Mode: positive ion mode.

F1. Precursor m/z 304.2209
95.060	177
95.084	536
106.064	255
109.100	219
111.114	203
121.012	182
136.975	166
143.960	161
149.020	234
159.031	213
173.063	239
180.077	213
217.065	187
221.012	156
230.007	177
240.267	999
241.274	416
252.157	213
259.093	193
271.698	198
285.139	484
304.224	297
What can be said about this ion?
Tentative composition C17H31NNaO2+. This ion alone may not settle the call. Some main peaks are unassigned, so the spectrum may be mixed. Retention 714 s.

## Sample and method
Species: Photorhabdus or Xenorhabdus
Instrument: impact
Study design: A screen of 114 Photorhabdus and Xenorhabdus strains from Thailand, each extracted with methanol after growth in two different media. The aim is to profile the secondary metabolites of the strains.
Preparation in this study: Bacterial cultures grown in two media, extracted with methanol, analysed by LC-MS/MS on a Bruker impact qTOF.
Run details: extract: methanol; method: Bruker impact qTOF LC-MS/MS; material: bacterial culture extract
Project: PhotoXeno Thai screen
Tags: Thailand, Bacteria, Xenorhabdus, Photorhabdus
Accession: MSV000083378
